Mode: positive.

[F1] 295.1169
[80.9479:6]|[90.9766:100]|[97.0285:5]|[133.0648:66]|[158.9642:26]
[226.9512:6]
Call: The ion is C15H19O6+. This scan alone may not settle the call. Much of the strong signal is not assigned to this ion. It comes off at 4.5 min.

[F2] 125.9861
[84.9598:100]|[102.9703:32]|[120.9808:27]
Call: Likely calcium adduct ion: CaC3H4NO2+. Confidence 0.65. It comes off at 4.0 min.

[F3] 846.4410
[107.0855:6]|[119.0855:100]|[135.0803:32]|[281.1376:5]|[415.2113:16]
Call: [2M+NH4]+ of C24H30O6; a weak lead is Dimethyldibenzylidene sorbitol, Cc1ccc(C2OC3COC(c4ccc(C)c(C)c4)OC3C(C(O)CO)O2)cc1C or something close to it. This ion alone may not settle the call. Confidence 0.51. It comes off at 4.5 min.
Annotated peaks: m/z 107.0855 C8H11+ | m/z 119.0855 C9H11+ | m/z 135.0803 C9H11O+ | m/z 281.1376 C15H21O5+ | m/z 415.2113 C24H31O6+

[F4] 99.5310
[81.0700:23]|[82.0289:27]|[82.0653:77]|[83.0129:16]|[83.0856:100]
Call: No annotation. It comes off at 3.7 min.

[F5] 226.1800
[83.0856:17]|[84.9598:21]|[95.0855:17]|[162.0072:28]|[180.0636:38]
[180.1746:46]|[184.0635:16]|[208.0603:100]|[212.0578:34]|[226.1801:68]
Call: The ion is C13H24NO2+. This scan alone may not settle the call. It comes off at 3.4 min.

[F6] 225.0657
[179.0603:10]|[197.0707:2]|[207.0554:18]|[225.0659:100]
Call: Likely phenazine-1-carboxylic acid, O=C(O)c1cccc2nc3ccccc3nc12 (C13H8N2O2, [M+H]+). Class: Diazanaphthalenes. Confidence 0.90. It comes off at 3.6 min.
Chance of each structure for C13H8N2O2 [M+H]+: phenazine-1-carboxylic acid, O=C(O)c1cccc2nc3ccccc3nc12, p=90% | something else, p=10%
Annotated peaks: m/z 179.0603 C12H7N2+ (loss of CH2O2) | m/z 197.0707 C12H9N2O+ (loss of CO) | m/z 207.0554 C13H7N2O+ (loss of H2O) | m/z 225.0659 precursor

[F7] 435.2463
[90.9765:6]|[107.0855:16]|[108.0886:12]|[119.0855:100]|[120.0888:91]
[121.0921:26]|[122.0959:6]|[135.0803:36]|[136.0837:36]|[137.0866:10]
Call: Small ions: 135.0803 C9H11O+, 119.0855 C9H11+, 107.0855 C8H11+. It comes off at 4.5 min.

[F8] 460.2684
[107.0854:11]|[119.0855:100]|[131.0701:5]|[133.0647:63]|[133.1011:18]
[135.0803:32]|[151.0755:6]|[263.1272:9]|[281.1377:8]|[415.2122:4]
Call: Ion C26H38NO6+, likely [M+NH4]+ of C26H34O6; structure open. This scan alone may not settle the call. Confidence 0.76. It comes off at 4.7 min.
Annotated peaks: m/z 107.0854 C8H11+ | m/z 119.0855 C9H11+ | m/z 131.0701 C6H11O3+ | m/z 133.0647 C9H9O+ | m/z 133.1011 C10H13+ | m/z 135.0803 C9H11O+ | m/z 151.0755 C9H11O2+ | m/z 263.1272 C15H19O4+ (loss of C11H19NO2) | m/z 281.1377 C15H21O5+ (loss of C11H17NO) | m/z 415.2122 C24H31O6+ (loss of C2H7N)

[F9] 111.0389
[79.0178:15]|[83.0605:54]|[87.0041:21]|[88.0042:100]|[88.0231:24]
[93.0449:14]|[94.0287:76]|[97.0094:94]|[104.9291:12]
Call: Unknown. It comes off at 4.3 min.

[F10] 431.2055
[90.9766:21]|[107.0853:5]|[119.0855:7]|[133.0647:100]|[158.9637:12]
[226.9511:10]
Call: Small ions: 119.0855 C9H11+, 107.0853 C8H11+. It comes off at 4.4 min.

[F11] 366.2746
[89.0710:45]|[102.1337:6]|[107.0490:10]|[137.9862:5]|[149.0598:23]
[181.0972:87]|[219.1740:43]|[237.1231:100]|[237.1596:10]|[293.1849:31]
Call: Likely CCC(=O)NNC(=O)CCc1cc(C(C)(C)C)c(O)c(C(C)(C)C)c1 (C20H32N2O3, [M+NH4]+). Confidence 0.75. It comes off at 4.2 min.
Chance of each structure for C20H32N2O3 [M+NH4]+: CCC(=O)NNC(=O)CCc1cc(C(C)(C)C)c(O)c(C(C)(C)C)c1, p=75% | something else, p=25%
Annotated peaks: m/z 89.0710 C3H9N2O+ | m/z 107.0490 C7H7O+ hydroxybenzyl | m/z 149.0598 C9H9O2+ | m/z 181.0972 C9H13N2O2+ (loss of C11H23NO) | m/z 219.1740 C15H23O+ (piece *Cc1cc(C(C)(C)C)c(O)c(C(C)(C)C)c1) | m/z 237.1231 C12H17N2O3+ (loss of C8H19N) | m/z 237.1596 C13H21N2O2+ (loss of C7H15NO) | m/z 293.1849 C16H25N2O3+ (piece *c1cc(CCC(=O)NNC(=O)CC)cc(C(C)(C)C)c1O)

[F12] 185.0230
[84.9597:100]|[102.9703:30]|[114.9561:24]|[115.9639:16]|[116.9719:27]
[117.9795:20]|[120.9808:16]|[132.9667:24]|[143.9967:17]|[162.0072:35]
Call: Reads as inorganic or metal-containing ion. Confidence 0.80. It comes off at 4.1 min.

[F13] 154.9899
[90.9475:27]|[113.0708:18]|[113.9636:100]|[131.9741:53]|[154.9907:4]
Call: Reads as inorganic or metal-containing ion. Confidence 0.80. It comes off at 4.2 min.

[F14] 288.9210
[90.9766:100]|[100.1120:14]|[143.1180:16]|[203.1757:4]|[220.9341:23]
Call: Reads as inorganic or metal-containing ion. This scan alone may not settle the call. Confidence 0.70. It comes off at 4.0 min.

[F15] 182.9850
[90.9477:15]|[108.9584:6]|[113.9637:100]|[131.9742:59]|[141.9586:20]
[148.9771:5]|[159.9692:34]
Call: Reads as inorganic or metal-containing ion. Confidence 0.80. It comes off at 4.0 min.

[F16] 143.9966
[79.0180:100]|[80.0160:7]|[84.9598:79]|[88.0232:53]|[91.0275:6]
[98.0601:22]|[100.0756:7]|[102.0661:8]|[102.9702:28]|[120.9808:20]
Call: Small ions: 79.0180 C5H3O+. It comes off at 4.1 min.

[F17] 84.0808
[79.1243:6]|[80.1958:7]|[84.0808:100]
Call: The ion is C5H10N+. May be an in-source fragment. It comes off at 4.0 min.

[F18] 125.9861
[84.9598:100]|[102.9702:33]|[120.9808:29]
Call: Likely calcium adduct ion: CaC3H4NO2+. Confidence 0.65. It comes off at 3.5 min.

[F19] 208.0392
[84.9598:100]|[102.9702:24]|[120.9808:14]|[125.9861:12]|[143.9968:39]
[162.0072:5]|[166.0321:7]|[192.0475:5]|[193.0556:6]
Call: Likely calcium adduct ion: CaC7H10N3O2+. Confidence 0.80. It comes off at 3.8 min.

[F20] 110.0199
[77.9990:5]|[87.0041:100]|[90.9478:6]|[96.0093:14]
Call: Likely magnesium adduct ion: MgC2H4N3O+. Confidence 0.92. It comes off at 3.9 min.

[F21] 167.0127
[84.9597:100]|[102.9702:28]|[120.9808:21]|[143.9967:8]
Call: Reads as inorganic or metal-containing ion. Confidence 0.80. It comes off at 3.5 min.

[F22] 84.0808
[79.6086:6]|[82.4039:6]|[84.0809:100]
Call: Ion formula probably C5H10N+. May be an in-source fragment. It comes off at 4.7 min.

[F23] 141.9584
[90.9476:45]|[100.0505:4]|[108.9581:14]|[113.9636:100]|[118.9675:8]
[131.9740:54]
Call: Likely iron adduct ion: FeC3H4NO2+. Confidence 0.97. It comes off at 4.1 min.

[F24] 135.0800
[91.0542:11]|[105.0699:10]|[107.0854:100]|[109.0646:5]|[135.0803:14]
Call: Ion C9H11O+, likely [M+H]+ of C9H10O; structure open. Class: Benzene and substituted derivatives. Confidence 0.88. It comes off at 4.5 min.
Chance of each structure for C9H10O [M+H]+: 3,4-Dimethylbenzaldehyde, Cc1ccc(C=O)cc1C, p=15% | 2,4-Dimethylbenzaldehyde, Cc1ccc(C=O)c(C)c1, p=7% | 3,5-Dimethylbenzaldehyde, Cc1cc(C)cc(C=O)c1, p=4% | something else, p=74%
Annotated peaks: m/z 91.0542 C7H7+ (loss of C2H4O) | m/z 105.0699 C8H9+ (loss of CH2O) | m/z 107.0854 C8H11+ (loss of CO) | m/z 109.0646 C7H9O+ (loss of C2H2) | m/z 135.0803 precursor

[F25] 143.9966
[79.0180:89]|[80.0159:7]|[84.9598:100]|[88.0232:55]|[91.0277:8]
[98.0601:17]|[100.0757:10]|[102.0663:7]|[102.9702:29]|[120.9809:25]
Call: Likely calcium adduct ion: CaC3H6NO3+. Confidence 0.58. It comes off at 3.7 min.

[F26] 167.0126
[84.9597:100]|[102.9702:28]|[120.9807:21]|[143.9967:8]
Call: Reads as inorganic or metal-containing ion. Confidence 0.80. It comes off at 4.5 min.

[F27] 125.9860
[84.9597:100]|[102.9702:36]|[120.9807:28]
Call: Likely calcium adduct ion: CaC3H4NO2+. Confidence 0.65. It comes off at 4.5 min.

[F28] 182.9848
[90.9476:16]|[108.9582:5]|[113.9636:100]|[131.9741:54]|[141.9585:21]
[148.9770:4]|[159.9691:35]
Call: Reads as inorganic or metal-containing ion. Confidence 0.80. It comes off at 4.6 min.

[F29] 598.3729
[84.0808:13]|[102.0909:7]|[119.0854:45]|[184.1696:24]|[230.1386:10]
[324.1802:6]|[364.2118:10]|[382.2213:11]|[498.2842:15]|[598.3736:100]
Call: Formula candidates: C35H52NO7+ 0.73. If C35H52NO7+: fragment formulas: 498.2842 C29H40NO6+, 382.2213 C20H32NO6+, 364.2118 C20H30NO5+, 324.1802 C17H26NO5+, 230.1386 C11H20NO4+, 184.1696 C11H22NO+, 119.0854 C9H11+, 102.0909 C5H12NO+, 84.0808 C5H10N+. It comes off at 4.2 min.

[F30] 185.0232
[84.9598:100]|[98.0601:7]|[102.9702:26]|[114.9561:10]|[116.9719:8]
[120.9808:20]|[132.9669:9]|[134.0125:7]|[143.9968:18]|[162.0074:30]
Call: Likely calcium adduct ion: CaC5H9N2O3+. Confidence 0.93. It comes off at 3.7 min.

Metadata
Organism or sample type: Homo sapiens
Mass spectrometer: Q Exactive
Preparation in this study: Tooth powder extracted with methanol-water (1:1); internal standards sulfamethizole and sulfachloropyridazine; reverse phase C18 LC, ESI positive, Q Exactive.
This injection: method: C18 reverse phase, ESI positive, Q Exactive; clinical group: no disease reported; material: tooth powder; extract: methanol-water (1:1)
Project: phase2 1000 teeth
Tags: Teeth, Stains
MassIVE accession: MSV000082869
